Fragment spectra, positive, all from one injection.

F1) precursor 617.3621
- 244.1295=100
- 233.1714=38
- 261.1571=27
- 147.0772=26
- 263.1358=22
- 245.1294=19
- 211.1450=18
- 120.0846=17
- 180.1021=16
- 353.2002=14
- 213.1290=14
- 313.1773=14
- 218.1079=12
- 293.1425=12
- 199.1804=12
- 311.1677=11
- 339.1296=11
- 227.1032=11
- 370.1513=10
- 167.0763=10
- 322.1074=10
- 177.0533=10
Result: Ion formula probably C31H49N6O7+. Estimated probability 0.53. Eluted at 3.8 min.
Structure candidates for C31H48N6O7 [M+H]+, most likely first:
  CC(C)CC(NC(=O)C(N)Cc1ccccc1)C(=O)NC(CC(C)C)C(=O)N1CCCC1C(=O)NC(CCC(N)=O)C(=O)O (in silico): 11%
  none of these: 89%
Peak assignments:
  147.0772: C5H11N2O3+
  180.1021: C10H14NO2+
  199.1804: C11H23N2O+
  211.1450: C11H19N2O2+
  213.1290: C15H17O+
  218.1079: C17H14+•
  233.1714: C8H21N6O2+
  244.1295: C10H18N3O4+
  245.1294: C14H17N2O2+
  261.1571: C10H21N4O4+
  263.1358: C9H19N4O5+
  293.1425: C19H19NO2+•
  311.1677: C9H23N6O6+
  339.1296: C14H19N4O6+
  353.2002: C20H25N4O2+
  370.1513: C18H20N5O4+

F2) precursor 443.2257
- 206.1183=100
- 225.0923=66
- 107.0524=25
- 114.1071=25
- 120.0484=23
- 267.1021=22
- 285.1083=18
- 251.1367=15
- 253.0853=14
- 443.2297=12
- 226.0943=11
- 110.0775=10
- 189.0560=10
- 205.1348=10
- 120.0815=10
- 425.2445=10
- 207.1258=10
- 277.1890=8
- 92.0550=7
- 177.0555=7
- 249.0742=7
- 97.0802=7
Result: Likely formula C23H30N4O5 ([M+H]+, ion C23H31N4O5+). This scan alone may not settle the call. Estimated probability 0.85. Eluted at 3.8 min.
Peak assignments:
  120.0815: C8H10N+
  177.0555: C10H9O3+
  189.0560: C11H9O3+
  205.1348: C12H17N2O+
  206.1183: C12H16NO2+
  225.0923: C15H13O2+
  251.1367: C8H19N4O5+
  253.0853: C16H13O3+
  267.1021: C17H15O3+
  443.2297: C23H31N4O5+ precursor

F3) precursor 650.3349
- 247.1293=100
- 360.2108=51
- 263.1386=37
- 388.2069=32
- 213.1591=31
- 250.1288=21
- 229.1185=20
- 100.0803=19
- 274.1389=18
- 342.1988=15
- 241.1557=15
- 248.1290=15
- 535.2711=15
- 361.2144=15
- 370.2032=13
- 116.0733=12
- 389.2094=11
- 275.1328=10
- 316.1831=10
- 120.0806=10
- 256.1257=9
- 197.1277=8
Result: Likely formula C31H47N5O10 ([M+H]+, ion C31H48N5O10+). Estimated probability 0.78. Eluted at 3.8 min.
Peak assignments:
  120.0806: C8H10N+
  213.1591: C11H21N2O2+
  229.1185: C10H17N2O4+
  241.1557: C12H21N2O3+
  247.1293: C10H19N2O5+
  248.1290: C14H18NO3+
  256.1257: C6H18N5O6+
  263.1386: C14H19N2O3+
  274.1389: C11H20N3O5+
  275.1328: C19H17NO+•
  370.2032: C22H28NO4+
  535.2711: C30H37N3O6+•

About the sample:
Source: Mus musculus
Mass spectrometer: maXis 4G
Study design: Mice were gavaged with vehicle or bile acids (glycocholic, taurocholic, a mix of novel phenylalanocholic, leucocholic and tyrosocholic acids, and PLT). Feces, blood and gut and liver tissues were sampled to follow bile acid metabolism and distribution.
Treatment: phenylalanocholic, leucocholic and tyrosocholic acid gavage
Time: time point 1
Extract: methanol-water (7:3)
Material: feces
Project: Bile acids gavage experiment
Accession: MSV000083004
